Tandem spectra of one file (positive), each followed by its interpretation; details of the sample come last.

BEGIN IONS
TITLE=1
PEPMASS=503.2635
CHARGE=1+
81.0697 159 C6H9+
83.0854 221 C6H11+
95.0854 105 C7H11+
109.0646 109 C7H9O+
119.0853 92 C9H11+
121.0646 98 C8H9O+
123.1166 338 C9H15+
133.1009 91
135.0801 95 C9H11O+
145.1010 114 C11H13+
147.0801 210 C10H11O+
161.0957 181 C11H13O+
175.0750 282 C11H11O2+
175.1112 124 C12H15O+
231.1738 111 C16H23O+
245.1531 308 C16H21O2+
433.1844 124 C23H29O8+ (loss of C5H10)
503.2647 999 precursor
END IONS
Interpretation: Ion formula probably C28H39O8+. This scan alone may not settle the call. Observed at 310 s.

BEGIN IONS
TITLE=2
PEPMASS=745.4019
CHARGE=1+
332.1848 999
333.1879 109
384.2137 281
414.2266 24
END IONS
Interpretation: Formula candidates: C41H58N2NaO9+ 0.24. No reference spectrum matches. Observed at 315 s.

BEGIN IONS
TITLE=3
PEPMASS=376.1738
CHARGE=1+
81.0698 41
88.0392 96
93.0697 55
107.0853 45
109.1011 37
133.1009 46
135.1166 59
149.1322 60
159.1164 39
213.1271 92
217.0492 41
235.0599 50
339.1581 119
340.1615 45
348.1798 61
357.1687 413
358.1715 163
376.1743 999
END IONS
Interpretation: Ion formula probably C20H26NO6+. This scan alone may not settle the call. Observed at 315 s.

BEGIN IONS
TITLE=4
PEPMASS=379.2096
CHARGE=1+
81.0697 333 C6H9+
88.0391 503
95.0853 368 C7H11+
107.0853 512 C8H11+
109.1009 372 C8H13+
119.0852 657 C9H11+
133.1009 448
145.1008 369 C11H13+
147.1165 336
175.1479 378 C13H19+
185.1322 329 C14H17+
203.1428 565 C14H19O+
205.0491 864 C11H9O4+
206.0525 999
207.0543 479
221.1534 677 C14H21O2+
223.0596 604 C11H11O5+
224.0630 651
END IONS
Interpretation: Ion formula probably C21H31O6+. This scan alone may not settle the call. Observed at 307 s.

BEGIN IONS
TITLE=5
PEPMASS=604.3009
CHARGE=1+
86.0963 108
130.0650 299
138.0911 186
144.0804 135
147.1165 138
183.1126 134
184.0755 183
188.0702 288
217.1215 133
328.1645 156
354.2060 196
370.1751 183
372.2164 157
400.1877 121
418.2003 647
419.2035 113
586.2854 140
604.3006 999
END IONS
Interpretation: Fragments with one fitting formula: 144.0804 C10H10N+, 138.0911 C8H12NO+, 130.0650 C9H8N+, 86.0963 C5H12N+. Possible markers: 130.0650 (indole methylene). Formula candidates: C34H42N3O7+ 0.14. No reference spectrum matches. Observed at 308 s.

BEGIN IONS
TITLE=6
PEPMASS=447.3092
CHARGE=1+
81.0697 126 C6H9+
85.0646 111 C5H9O+
107.0853 100 C8H11+
113.0594 96 C6H9O2+
149.1322 317 C11H17+
251.1789 161
269.1895 354 C19H25O+
272.0912 408
287.2000 175 C19H27O2+
336.0033 237
387.1982 144
392.0654 999
393.2776 184 C27H37O2+ (loss of 3 H2O)
402.2265 109
410.2760 113
411.2879 462 C27H39O3+ (loss of 2 H2O)
429.2986 504 C27H41O4+ (loss of H2O)
447.3098 362 precursor
END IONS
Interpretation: Composition C27H43O5+; not identified further. Likely class: Steroids and steroid derivatives. Observed at 305 s.

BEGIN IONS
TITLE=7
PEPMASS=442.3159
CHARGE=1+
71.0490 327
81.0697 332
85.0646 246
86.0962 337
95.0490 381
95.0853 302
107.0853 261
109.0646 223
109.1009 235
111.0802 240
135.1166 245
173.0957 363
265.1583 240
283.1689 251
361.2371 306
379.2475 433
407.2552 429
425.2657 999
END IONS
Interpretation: Fragments with one fitting formula: 135.1166 C10H15+, 111.0802 C7H11O+, 109.1009 C8H13+, 109.0646 C7H9O+, 107.0853 C8H11+, 95.0853 C7H11+, 95.0490 C6H7O+, 86.0962 C5H12N+, 85.0646 C5H9O+, 81.0697 C6H9+, 71.0490 C4H7O+. Possible markers: 86.0962 (leucine or isoleucine immonium). Formula: undetermined. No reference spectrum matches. Observed at 304 s.

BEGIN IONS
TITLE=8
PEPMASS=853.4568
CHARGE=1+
394.1976 184 C22H29NNaO4+
395.2008 22
438.2237 999 C24H33NNaO5+
439.2273 165
END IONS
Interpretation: Ion formula probably C48H66N2NaO10+. Another ion of the same compound would help confirm this. Observed at 318 s.

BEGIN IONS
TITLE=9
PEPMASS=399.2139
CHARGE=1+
81.0697 79 C6H9+
86.0598 46
95.0854 137 C7H11+
105.0697 46 C8H9+
107.0853 63 C8H11+
109.1010 73 C8H13+
121.1010 56
133.1010 51
141.0908 64 C8H13O2+
150.0547 49
152.0340 48
159.1165 52 C12H15+
170.0445 70
173.1322 56 C13H17+
188.0551 82
190.0860 47
229.1946 71 C17H25+
399.2148 999 precursor
END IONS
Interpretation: Ion formula probably C22H32NaO5+. Observed at 315 s.

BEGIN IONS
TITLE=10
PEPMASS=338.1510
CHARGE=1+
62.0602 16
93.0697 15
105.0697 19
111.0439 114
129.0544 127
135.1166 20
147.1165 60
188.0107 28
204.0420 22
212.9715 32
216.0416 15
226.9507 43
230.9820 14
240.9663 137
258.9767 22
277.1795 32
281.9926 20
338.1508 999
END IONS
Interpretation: Fragments with one fitting formula: 135.1166 C10H15+, 129.0544 C6H9O3+, 111.0439 C6H7O2+, 105.0697 C8H9+, 93.0697 C7H9+, 62.0602 C2H8NO+. Formula: undetermined. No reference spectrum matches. Observed at 316 s.

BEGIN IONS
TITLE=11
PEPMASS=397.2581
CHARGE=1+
81.0697 639 C6H9+
93.0698 513 C7H9+
95.0853 999 C7H11+
107.0853 604 C8H11+
109.1010 720 C8H13+
113.0959 585 C7H13O+
119.0853 702 C9H11+
121.1009 549
133.1010 532
135.1165 456 C10H15+
147.1165 495
161.1321 451 C12H17+
175.1478 572 C13H19+
203.1427 666 C14H19O+
221.1530 621 C14H21O2+
287.1999 481 C19H27O2+
361.2373 571 C22H33O4+ (loss of 2 H2O)
379.1511 755
END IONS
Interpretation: Composition C22H37O6+; not identified further. This scan alone may not settle the call. Observed at 310 s.

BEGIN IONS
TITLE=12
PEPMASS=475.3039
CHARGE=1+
81.0698 245 C6H9+
85.0646 420 C5H9O+
93.0697 175 C7H9+
113.0594 274 C6H9O2+
137.0595 241 C8H9O2+
149.1322 297 C11H17+
165.0543 898 C9H9O3+
287.1635 999 C18H23O3+
297.1840 242 C20H25O2+
331.1207 254
342.2055 265
349.1313 532
361.1310 200
379.1421 604
439.2860 281
447.2484 175
457.2950 485 C28H41O5+ (loss of H2O)
475.3040 215 precursor
END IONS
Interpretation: Composition C28H43O6+; not identified further. This scan alone may not settle the call. Observed at 319 s.

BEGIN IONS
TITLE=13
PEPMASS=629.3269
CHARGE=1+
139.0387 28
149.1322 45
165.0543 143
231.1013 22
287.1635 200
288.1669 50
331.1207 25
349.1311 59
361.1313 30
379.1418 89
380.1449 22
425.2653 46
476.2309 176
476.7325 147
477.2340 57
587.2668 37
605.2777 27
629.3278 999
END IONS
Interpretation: Fragments with one fitting formula: 149.1322 C11H17+, 139.0387 C7H7O3+. Formula: undetermined. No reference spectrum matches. Observed at 319 s.

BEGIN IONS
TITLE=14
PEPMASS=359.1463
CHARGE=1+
62.0601 50
79.0541 64 C6H7+
81.0333 59 C5H5O+
95.0489 95 C6H7O+
107.0853 94 C8H11+
133.1009 108
145.1008 53 C11H13+
171.0285 67 C7H7O5+
177.0542 68 C10H9O3+
179.0334 93 C9H7O4+
197.0441 251 C9H9O5+
205.0491 999 C11H9O4+
206.0524 64
223.0596 937 C11H11O5+
224.0629 58
255.1373 66 C17H19O2+
299.1269 139 C18H19O4+ (loss of H5NaO2)
317.1374 179 C18H21O5+ (loss of H3NaO)
END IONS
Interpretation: Ion formula probably C18H24NaO6+. This scan alone may not settle the call. Observed at 307 s.

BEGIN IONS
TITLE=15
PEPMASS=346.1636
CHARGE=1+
93.0697 27 C7H9+
107.0853 23 C8H11+
109.1009 25 C8H13+
128.0339 62
135.1165 37 C10H15+
156.0286 35 C6H6NO4+
172.0236 79 C6H6NO5+
179.0699 30 C10H11O3+
201.1270 36 C14H17O+
219.1374 51 C14H19O2+
224.0549 36 C10H10NO5+
278.1018 35 C14H16NO5+ (loss of C5H8)
287.1638 30 C18H23O3+ (loss of CHNO2)
291.1095 57 C15H17NO5+•
301.1793 55
327.1582 133
328.1607 54
346.1639 999 precursor
END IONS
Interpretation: Ion formula probably C19H24NO5+. This spectrum alone may not be enough to confirm it. Observed at 319 s.

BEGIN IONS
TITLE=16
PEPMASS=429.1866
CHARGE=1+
81.0698 82 C6H9+
85.0646 98 C5H9O+
95.0853 126 C7H11+
109.1010 104 C8H13+
113.0958 116 C7H13O+
269.1895 140 C19H25O+
289.1768 280 C16H26NaO3+
297.2202 84
323.1609 426 C19H24NaO3+
379.1506 999
380.1542 140
393.2771 127
397.1611 990 C21H26NaO6+ (loss of CH4O)
398.1643 144
410.2303 89
411.2878 415
412.2887 92
429.1839 285 precursor
END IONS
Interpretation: C22H30NaO7+; most likely C22H30O7 as [M+Na]+. No structure assigned. Observed at 307 s.

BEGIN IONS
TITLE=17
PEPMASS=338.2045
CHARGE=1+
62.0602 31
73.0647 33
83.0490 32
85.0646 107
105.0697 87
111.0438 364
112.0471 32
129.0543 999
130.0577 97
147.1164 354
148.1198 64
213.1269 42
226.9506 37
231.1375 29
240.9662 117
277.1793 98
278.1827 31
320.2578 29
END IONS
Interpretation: Fragments with one fitting formula: 129.0543 C6H9O3+, 111.0438 C6H7O2+, 105.0697 C8H9+, 85.0646 C5H9O+. Formula: undetermined. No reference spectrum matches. Observed at 310 s.

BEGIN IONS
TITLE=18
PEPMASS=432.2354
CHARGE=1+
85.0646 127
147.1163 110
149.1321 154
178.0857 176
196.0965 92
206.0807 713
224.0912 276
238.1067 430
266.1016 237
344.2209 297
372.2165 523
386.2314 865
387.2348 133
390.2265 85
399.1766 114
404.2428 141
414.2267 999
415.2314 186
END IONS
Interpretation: Fragments with one fitting formula: 149.1321 C11H17+, 85.0646 C5H9O+. Formula: undetermined. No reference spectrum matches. Observed at 303 s.

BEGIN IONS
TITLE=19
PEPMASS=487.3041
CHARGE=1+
81.0697 126 C6H9+
95.0853 179 C7H11+
97.0646 118 C6H9O+
107.0853 206 C8H11+
123.0802 141 C8H11O+
135.1165 116 C10H15+
219.1739 220 C15H23O+
313.2155 611 C21H29O2+
341.2101 285 C22H29O3+
390.0701 227
391.2622 203 C27H35O2+ (loss of C2H8O4)
409.2728 802 C27H37O3+ (loss of C2H6O3)
410.2759 130
427.2836 183 C27H39O4+ (loss of C2H4O2)
446.1317 172
469.2836 326
470.2913 136
487.3060 999 precursor
END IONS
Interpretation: C29H43O6+; most likely C29H42O6 as [M+H]+. No structure assigned. This scan alone may not settle the call. Observed at 310 s.

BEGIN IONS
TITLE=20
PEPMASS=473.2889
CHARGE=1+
71.0491 170 C4H7O+
81.0697 247 C6H9+
95.0854 192 C7H11+
97.0646 268 C6H9O+
99.0803 209 C6H11O+
107.0854 275 C8H11+
121.1010 162
189.0907 245 C12H13O2+
204.0651 203
220.0603 176
229.1218 604 C15H17O2+
328.1948 181
414.1899 999
417.2236 246
437.2678 227 C28H37O4+ (loss of 2 H2O)
455.2178 170
455.2785 249 C28H39O5+ (loss of H2O)
473.2915 340 precursor
END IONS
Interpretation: Ion formula probably C28H41O6+. Observed at 307 s.

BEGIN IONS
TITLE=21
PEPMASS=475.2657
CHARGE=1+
71.0490 33 C4H7O+
81.0697 40 C6H9+
95.0853 29 C7H11+
99.0802 134 C6H11O+
107.0853 22 C8H11+
109.1009 23 C8H13+
121.1009 22
189.0906 40 C12H13O2+
285.1843 25 C19H25O2+
373.2342 22 C21H34NaO4+
378.0504 23
401.2662 51 C23H38NaO4+ (loss of C2H2O3)
413.2656 27 C24H38NaO4+ (loss of CH2O3)
421.2764 24
434.1121 25
439.2883 43
457.3030 73
475.2653 999 precursor
END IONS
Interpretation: Ion formula probably C25H40NaO7+. Observed at 311 s.

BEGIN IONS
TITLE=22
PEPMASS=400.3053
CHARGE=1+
67.0542 144 C5H7+
81.0697 269 C6H9+
86.0599 145
93.0697 152 C7H9+
95.0854 560 C7H11+
107.0853 176 C8H11+
109.1010 226 C8H13+
121.1010 204
123.1166 131 C9H15+
133.1010 166
135.1167 137 C10H15+
141.0907 371 C8H13O2+
147.1165 155
149.1322 136 C11H17+
150.0546 161 C8H8NO2+
177.1635 136 C13H21+
226.1222 999
360.1326 234
END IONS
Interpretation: Ion formula probably C22H42NO5+. Another ion of the same compound would help confirm this. Observed at 316 s.

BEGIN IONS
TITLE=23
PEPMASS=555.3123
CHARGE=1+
81.0698 7 C6H9+
185.0414 8 C6H10NaO5+
203.0521 15 C6H12NaO6+
259.0782 10 C9H16NaO7+
275.0731 23 C9H16NaO8+
277.0887 161 C9H18NaO8+
278.0922 6
316.1902 14
330.2062 7
393.2603 13 C21H38NaO5+
451.2810 58
452.2842 9
483.2546 13 C23H40NaO9+ (loss of C4H8O)
495.2708 9
511.3015 20
513.2788 14
514.2885 8
555.3121 999 precursor
END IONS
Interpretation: C27H48NaO10+; most likely C27H48O10 as [M+Na]+. No structure assigned. This scan alone may not settle the call. Observed at 314 s.

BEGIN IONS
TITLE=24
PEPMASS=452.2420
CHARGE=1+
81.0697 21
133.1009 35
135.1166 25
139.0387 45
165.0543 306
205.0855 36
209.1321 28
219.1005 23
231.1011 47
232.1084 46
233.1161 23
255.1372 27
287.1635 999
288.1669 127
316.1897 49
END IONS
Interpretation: Formula candidates: C27H34NO5+ 0.86. If C27H34NO5+: assigned ions: 316.1897 C19H26NO3+, 287.1635 C18H23O3+, 231.1011 C14H15O3+, 165.0543 C9H9O3+, 139.0387 C7H7O3+. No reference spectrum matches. Observed at 306 s.

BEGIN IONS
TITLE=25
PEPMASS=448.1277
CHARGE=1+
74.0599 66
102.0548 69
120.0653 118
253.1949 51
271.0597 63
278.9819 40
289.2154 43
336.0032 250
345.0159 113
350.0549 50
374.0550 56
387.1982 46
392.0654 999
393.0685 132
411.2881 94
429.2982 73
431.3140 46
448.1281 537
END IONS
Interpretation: Likely metal adduct ion. Observed at 318 s.

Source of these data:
Source: Alternaria
Mass spectrometer: Q Exactive
Method: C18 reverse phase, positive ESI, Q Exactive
Time: 3 weeks
Extract: ethyl acetate
Material: fungal culture extract
Title: Chemical and Genetic Fungal Diversity
Keywords: LCMS, ALTERNARIA
Repository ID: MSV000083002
